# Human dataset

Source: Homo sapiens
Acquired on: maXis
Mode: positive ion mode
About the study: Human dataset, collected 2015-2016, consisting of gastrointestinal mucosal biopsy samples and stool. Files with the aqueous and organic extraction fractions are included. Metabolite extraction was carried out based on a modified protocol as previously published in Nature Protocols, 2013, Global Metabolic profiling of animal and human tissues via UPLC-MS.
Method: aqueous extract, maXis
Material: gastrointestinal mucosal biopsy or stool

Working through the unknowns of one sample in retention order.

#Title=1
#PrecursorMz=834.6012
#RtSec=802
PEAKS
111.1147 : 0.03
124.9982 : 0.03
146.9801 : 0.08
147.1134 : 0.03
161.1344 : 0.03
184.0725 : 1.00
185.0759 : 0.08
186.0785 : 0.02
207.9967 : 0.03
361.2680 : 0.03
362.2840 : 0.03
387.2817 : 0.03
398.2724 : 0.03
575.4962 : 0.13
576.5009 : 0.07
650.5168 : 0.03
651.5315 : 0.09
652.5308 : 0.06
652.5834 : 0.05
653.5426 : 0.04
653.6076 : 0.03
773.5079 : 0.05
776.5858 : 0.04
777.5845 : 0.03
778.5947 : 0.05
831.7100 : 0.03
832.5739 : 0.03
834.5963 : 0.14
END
Ion C48H85NO8P+, likely [M+H]+ of C48H84NO8P; structure open.

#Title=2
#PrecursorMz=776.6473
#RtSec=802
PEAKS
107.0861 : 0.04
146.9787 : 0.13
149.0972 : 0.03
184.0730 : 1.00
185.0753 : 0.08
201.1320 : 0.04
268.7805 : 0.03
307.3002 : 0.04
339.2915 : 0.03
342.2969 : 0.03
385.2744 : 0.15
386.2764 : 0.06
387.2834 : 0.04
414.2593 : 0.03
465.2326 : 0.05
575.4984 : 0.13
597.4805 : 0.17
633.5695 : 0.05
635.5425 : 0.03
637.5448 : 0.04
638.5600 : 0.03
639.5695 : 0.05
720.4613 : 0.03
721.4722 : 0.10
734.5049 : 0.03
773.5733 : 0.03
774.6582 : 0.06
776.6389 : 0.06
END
Fragment formulas: 597.4805 C32H70O7P+, 385.2744 C25H37O3+, 184.0730 C5H15NO4P+. Probably PC O-36:0, C44H90NO7P, as [M+H]+.

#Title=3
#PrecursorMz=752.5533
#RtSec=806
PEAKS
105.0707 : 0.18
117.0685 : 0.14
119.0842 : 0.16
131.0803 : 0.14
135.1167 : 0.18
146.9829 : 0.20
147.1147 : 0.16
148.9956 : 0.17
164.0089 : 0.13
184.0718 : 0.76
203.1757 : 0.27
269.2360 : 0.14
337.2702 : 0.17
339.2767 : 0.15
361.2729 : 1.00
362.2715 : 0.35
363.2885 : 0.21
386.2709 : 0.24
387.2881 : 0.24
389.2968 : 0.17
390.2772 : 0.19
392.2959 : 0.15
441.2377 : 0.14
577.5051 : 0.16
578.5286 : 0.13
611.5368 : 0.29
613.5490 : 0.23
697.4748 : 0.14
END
Fragments: 611.5368 C41H71O3+, 361.2729 C23H37O3+, 184.0718 C5H15NO4P+. Best ion formula, uncertain: C43H79NO7P+.

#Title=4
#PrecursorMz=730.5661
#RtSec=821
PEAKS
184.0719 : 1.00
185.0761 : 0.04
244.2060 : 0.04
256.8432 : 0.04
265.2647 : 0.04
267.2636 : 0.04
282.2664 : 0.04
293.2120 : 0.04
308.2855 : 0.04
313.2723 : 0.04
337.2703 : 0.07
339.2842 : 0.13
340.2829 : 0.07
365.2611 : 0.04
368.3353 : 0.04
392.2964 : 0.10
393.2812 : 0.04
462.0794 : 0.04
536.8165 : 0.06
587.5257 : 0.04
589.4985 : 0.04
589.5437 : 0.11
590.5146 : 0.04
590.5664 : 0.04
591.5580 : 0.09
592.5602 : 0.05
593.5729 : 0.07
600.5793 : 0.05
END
Best ion formula, uncertain: C41H81NO7P+. A better scan would help confirm this.

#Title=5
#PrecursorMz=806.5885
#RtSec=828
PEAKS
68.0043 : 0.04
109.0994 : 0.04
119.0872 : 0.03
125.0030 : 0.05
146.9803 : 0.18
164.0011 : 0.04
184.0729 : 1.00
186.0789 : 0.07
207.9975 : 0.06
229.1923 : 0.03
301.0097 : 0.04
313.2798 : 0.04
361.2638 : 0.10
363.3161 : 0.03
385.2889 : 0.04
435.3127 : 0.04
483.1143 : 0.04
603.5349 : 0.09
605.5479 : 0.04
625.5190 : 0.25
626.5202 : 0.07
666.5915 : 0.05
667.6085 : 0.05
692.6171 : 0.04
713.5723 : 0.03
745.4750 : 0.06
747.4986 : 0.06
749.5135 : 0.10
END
A weak lead: PC 35:1;O2, C43H84NO10P, [M+H]+.
